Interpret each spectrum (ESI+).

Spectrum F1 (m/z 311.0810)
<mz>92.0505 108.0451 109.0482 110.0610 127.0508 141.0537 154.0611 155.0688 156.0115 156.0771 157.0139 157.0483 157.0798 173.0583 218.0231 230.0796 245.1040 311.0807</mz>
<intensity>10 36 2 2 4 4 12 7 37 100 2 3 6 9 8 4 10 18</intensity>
<annotation>"C6H6N+ (piece *c1ccc(N)cc1)" "C6H6NO+" "" "" "" "" "C6H8N3O2+ (piece *Nc1cc(OC)nc(OC)n1)" "" "C6H6NO2S+ (piece *S(=O)(=O)c1ccc(N)cc1)" "C6H10N3O2+ (piece *Nc1cc(OC)nc(OC)n1)" "" "" "" "" "C6H8N3O4S+ (piece *S(=O)(=O)Nc1cc(OC)nc(OC)n1)" "" "C12H13N4O2+ (H2O2S lost)" "precursor"</annotation>
What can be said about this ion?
Likely Sulfadimethoxine, COc1cc(NS(=O)(=O)c2ccc(N)cc2)nc(OC)n1 (C12H14N4O4S, [M+H]+). Likely class: Benzene and substituted derivatives. RT 262 s.
Structure candidates for C12H14N4O4S [M+H]+, most likely first: Sulfadimethoxine, COc1cc(NS(=O)(=O)c2ccc(N)cc2)nc(OC)n1, p=79%; sulphamoprine, COc1cc(OC)nc(NS(=O)(=O)c2ccc(N)cc2)n1, p=9%; Sulfadoxine, COc1ncnc(NS(=O)(=O)c2ccc(N)cc2)c1OC, p=5%; not listed, p=7%

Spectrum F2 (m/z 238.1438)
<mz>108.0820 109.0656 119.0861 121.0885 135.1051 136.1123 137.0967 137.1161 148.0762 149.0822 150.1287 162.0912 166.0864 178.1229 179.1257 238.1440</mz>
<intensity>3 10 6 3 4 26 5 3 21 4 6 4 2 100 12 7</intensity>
<annotation>"" "C7H9O+" "C9H11+" "" "" "C9H14N+" "C9H13O+" "" "C9H10NO+ (C4H10O2 lost)" "" "C10H16N+ (C3H4O3 lost)" "" "" "C11H16NO+ (C2H4O2 lost)" "" "precursor"</annotation>
Which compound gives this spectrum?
Likely formula C13H19NO3 ([M+H]+, ion C13H20NO3+). RT 326 s.

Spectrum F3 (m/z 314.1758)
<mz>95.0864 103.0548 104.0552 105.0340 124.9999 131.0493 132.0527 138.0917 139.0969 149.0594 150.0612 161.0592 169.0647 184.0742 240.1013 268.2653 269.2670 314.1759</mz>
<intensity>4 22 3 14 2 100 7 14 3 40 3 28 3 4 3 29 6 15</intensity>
<annotation>"" "C8H7+" "" "C7H5O+" "" "C9H7O+" "" "C8H12NO+" "" "C9H9O2+" "" "C10H9O2+" "" "" "" "" "" "precursor"</annotation>
Best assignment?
Tentative composition C19H24NO3+. RT 390 s.

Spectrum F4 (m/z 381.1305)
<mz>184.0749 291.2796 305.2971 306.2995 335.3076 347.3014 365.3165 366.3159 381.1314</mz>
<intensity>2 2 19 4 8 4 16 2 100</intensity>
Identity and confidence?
Tentative composition C20H22NaO6+. This scan alone may not settle the call. RT 393 s.

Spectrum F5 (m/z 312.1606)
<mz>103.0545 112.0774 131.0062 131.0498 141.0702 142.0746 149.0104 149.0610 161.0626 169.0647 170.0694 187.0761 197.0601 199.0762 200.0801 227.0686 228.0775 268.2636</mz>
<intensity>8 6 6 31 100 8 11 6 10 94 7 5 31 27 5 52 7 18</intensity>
<annotation>"C8H7+" "" "" "C9H7O+" "C11H9+" "" "" "C9H9O2+ (piece *C=Cc1ccc2c(c1)OCO2)" "" "C12H9O+" "" "C12H11O2+" "C13H9O2+" "C13H11O2+ (piece *C=CC=CC=Cc1ccc2c(c1)OCO2)" "" "" "" ""</annotation>
What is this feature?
Likely Piperettine, O=C(C=CC=CC=Cc1ccc2c(c1)OCO2)N1CCCCC1 (C19H21NO3, [M+H]+). Likely class: Benzodioxoles. RT 395 s.
Structure candidates for C19H21NO3 [M+H]+, most likely first: Piperettine, O=C(C=CC=CC=Cc1ccc2c(c1)OCO2)N1CCCCC1, p=70%; not listed, p=30%

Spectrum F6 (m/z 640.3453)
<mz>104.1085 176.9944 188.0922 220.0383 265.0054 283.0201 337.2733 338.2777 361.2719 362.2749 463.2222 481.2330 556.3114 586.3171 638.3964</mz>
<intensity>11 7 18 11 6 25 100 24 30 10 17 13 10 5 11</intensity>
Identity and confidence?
The ion is C29H55NO12P+. This scan alone may not settle the call. RT 396 s.

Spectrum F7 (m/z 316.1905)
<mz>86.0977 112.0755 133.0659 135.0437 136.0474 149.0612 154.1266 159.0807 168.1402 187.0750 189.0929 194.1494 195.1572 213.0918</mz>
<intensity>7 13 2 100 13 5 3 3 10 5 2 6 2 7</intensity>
<annotation>"" "C6H10NO+ (piece *C(=O)N1CCCCC1)" "" "C8H7O2+" "" "" "" "" "" "C12H11O2+" "" "" "" "C14H13O2+"</annotation>
Annotation?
Likely piperettine, O=C(CCCCC=Cc1ccc2c(c1)OCO2)N1CCCCC1 (C19H25NO3, [M+H]+). RT 400 s.
Structure candidates for C19H25NO3 [M+H]+, most likely first: piperettine, O=C(CCCCC=Cc1ccc2c(c1)OCO2)N1CCCCC1, p=79%; not listed, p=21%

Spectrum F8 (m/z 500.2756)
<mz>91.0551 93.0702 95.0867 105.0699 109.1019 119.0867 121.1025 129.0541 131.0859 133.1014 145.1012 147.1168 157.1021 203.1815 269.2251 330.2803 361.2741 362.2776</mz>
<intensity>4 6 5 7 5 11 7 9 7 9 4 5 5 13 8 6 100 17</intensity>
<annotation>"C7H7+" "C7H9+" "C7H11+" "C8H9+" "C8H13+" "C9H11+" "C9H13+" "C6H9O3+" "C10H11+" "C10H13+" "C11H13+" "C11H15+" "C12H13+" "" "" "C22H36NO+" "" ""</annotation>
What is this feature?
Probably LPE 18:2, C23H44NO7P, as [M+Na]+. This scan alone may not settle the call. RT 402 s.

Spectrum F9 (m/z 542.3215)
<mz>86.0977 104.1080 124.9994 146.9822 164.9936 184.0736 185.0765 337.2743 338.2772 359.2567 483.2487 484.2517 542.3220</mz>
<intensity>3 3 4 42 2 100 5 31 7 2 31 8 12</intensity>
<annotation>"" "" "" "C2H5NaO4P+" "" "" "" "C21H37O3+" "" "" "C23H41NaO7P+ (C3H9N lost)" "" ""</annotation>
What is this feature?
Tentative composition C26H50NNaO7P+. RT 403 s.

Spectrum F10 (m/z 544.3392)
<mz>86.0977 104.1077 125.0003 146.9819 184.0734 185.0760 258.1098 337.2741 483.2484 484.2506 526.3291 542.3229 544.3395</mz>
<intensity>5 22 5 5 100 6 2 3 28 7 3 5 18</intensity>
<annotation>"" "C5H14NO+" "C2H6O4P+" "" "C5H15NO4P+" "" "" "" "" "" "" "" "precursor"</annotation>
Annotation?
Probably LPC 20:4, C28H50NO7P, as [M+H]+. RT 409 s.

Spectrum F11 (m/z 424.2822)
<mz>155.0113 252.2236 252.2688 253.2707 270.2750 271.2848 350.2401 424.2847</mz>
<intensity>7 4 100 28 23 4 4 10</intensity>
<annotation>"C3H8O5P+" "" "C17H34N+" "" "" "" "" "precursor"</annotation>
Which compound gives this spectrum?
Likely formula C20H42NO6P ([M+H]+, ion C20H43NO6P+). Likely class: Glycerophospholipids. This scan alone may not settle the call. RT 411 s.

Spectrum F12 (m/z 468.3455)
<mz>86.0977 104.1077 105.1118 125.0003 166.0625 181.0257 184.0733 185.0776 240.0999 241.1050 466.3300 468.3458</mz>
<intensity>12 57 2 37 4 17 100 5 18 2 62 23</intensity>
<annotation>"" "C5H14NO+" "" "C2H6O4P+" "C5H13NO3P+" "C5H10O5P+" "C5H15NO4P+" "" "C8H19NO5P+" "" "" "precursor"</annotation>
Identity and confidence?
Tentatively the lipid LPC O-15:0 (C23H50NO6P, [M+H]+). RT 413 s.

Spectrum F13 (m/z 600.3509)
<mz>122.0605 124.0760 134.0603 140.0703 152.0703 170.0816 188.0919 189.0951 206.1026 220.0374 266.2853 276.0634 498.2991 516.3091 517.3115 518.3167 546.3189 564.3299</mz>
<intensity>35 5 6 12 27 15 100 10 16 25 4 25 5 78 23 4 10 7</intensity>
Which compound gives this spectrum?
Precursor loses 3 H2O to 546.3189. By mass alone: 170.0816 C8H12NO3+, 122.0605 C7H8NO+. No formula scored well. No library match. RT 417 s.

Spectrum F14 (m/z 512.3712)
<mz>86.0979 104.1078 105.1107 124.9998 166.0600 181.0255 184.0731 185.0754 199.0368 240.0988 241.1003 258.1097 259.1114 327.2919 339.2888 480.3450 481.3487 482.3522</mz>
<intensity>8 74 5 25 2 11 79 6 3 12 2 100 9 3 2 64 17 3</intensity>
<annotation>"" "C5H14NO+" "" "C2H6O4P+" "" "C5H10O5P+" "C5H15NO4P+" "" "" "" "" "" "" "" "" "C24H51NO6P+ (CH4O lost)" "" ""</annotation>
Which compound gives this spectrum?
Likely formula C25H54NO7P ([M+H]+, ion C25H55NO7P+). Likely class: Glycerophospholipids. RT 429 s.
Structure candidates for C25H54NO7P [M+H]+, most likely first: 1-O-(2-methoxyhexadecyl)-glycerol-3-phosphocholine, CCCCCCCCCCCCCCC(COCC(O)COP(=O)([O-])OCC[N+](C)(C)C)OC, p=23%; CCCCCCCCCCCCCCCC(OC)OCC(O)COP(=O)([O-])OCC[N+](C)(C)C (in silico), p=13%; not listed, p=64%

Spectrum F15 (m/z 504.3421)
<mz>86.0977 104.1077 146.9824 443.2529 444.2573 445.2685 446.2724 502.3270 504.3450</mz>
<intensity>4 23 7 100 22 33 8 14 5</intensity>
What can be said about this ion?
Likely formula C24H52NO6P ([M+Na]+, ion C24H52NNaO6P+). Some main peaks are unassigned, so the spectrum may be mixed. RT 431 s.

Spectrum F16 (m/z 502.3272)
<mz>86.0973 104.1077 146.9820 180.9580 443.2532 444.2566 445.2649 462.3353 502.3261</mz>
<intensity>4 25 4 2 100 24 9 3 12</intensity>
<annotation>"" "C5H14NO+" "C2H5NaO4P+" "" "C21H41NaO6P+ (C3H9N lost)" "" "" "" "precursor"</annotation>
Annotation?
Likely formula C24H50NO6P ([M+Na]+, ion C24H50NNaO6P+). Likely class: Glycerophospholipids. RT 432 s.

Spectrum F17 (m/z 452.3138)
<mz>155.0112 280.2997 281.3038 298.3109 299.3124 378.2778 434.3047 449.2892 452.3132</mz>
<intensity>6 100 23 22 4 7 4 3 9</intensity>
<annotation>"C3H8O5P+" "C19H38N+" "" "C19H40NO+" "" "C19H41NO4P+ (C3H6O2 lost)" "C22H45NO5P+ (H2O lost)" "" "precursor"</annotation>
Which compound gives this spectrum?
Tentatively the lipid LPE O-17:1 (C22H46NO6P, [M+H]+). RT 442 s.

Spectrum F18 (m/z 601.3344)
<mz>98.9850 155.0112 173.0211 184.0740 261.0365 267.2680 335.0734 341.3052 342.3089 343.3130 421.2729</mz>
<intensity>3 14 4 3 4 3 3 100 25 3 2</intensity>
<annotation>"" "C3H8O5P+" "C3H10O6P+" "" "" "" "" "C21H41O3+" "" "" ""</annotation>
Annotation?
Probably LPI 18:0, C27H53O12P, as [M+H]+. RT 442 s.

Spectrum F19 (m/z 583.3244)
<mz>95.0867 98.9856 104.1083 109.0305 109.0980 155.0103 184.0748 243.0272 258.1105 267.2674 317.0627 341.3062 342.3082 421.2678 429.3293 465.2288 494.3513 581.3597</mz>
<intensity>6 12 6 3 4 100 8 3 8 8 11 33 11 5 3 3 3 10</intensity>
<annotation>"C7H11+" "" "" "" "" "C3H8O5P+" "" "" "" "" "" "C21H41O3+" "" "" "" "" "" ""</annotation>
Identity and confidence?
Tentatively the lipid LPI 18:0 (C27H53O12P, [M+H-H2O]+). This scan alone may not settle the call. RT 442 s.

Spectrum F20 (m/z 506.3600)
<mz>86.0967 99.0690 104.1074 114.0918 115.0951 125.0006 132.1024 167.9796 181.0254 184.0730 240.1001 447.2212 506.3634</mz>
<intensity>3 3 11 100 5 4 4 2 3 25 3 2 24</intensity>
<annotation>"" "" "C5H14NO+" "C6H12NO+" "" "C2H6O4P+" "" "" "" "C5H15NO4P+" "" "" "precursor"</annotation>
What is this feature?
Tentatively the lipid LPC O-18:2 (C26H52NO6P, [M+H]+). RT 444 s.

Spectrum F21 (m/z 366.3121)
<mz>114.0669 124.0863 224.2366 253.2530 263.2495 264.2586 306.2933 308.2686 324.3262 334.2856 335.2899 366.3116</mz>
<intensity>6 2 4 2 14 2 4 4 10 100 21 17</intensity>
<annotation>"C4H8N3O+" "" "" "" "C17H31N2+" "" "" "" "" "C20H36N3O+ (CH4O lost)" "" "precursor"</annotation>
Which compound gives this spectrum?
Tentative composition C21H40N3O2+. RT 445 s.

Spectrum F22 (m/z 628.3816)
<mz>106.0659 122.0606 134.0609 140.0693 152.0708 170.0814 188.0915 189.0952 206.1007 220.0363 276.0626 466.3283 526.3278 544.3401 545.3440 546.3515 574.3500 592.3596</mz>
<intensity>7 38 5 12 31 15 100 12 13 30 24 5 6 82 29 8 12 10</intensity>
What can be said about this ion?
Precursor loses 3 H2O to 574.3500. By mass alone: 170.0814 C8H12NO3+, 152.0708 C8H10NO2+, 122.0606 C7H8NO+, 106.0659 C7H8N+. No formula scored well. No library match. RT 453 s.

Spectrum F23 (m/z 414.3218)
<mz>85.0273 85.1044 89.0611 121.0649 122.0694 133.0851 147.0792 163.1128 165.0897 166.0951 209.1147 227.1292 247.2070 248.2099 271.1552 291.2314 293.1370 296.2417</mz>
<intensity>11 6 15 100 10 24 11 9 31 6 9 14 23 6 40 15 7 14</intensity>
<annotation>"" "" "" "C8H9O+" "" "" "" "C11H15O+" "" "" "" "C12H19O4+" "" "" "C14H23O5+" "" "" ""</annotation>
What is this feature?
Likely formula C23H40O5 ([M+NH4]+, ion C23H44NO5+). This scan alone may not settle the call. RT 462 s.

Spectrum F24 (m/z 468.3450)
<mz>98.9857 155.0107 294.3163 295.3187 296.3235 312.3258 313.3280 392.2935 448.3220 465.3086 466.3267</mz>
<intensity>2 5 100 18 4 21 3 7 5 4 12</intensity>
<annotation>"" "C3H8O5P+" "C20H40N+" "" "" "C20H42NO+" "" "C20H43NO4P+ (C3H8O2 lost)" "" "" ""</annotation>
Best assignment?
Probably LPE O-18:0, C23H50NO6P, as [M+H]+. RT 465 s.

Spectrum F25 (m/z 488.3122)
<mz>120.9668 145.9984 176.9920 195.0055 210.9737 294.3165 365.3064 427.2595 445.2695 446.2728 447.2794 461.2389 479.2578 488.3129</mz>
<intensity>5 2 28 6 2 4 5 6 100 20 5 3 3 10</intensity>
<annotation>"" "" "C3H7NaO5P+" "" "" "" "" "C21H41NaO5P+ (C2H7NO lost)" "C21H43NaO6P+ (C2H5N lost)" "" "" "" "" "precursor"</annotation>
Annotation?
Probably LPE O-18:1, C23H48NO6P, as [M+Na]+. RT 466 s.

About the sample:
Source given for the study: food metagenome
MS platform: maXis
Study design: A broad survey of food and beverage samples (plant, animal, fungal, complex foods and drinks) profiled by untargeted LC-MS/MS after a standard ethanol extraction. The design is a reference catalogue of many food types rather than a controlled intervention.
Setting: solid material, frozen
Method: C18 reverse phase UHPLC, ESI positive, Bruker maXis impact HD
Extract: ethanol-water (19:1)
Material: Elk
Title: GFOP - Food - Beverage - Data set 1
Accession: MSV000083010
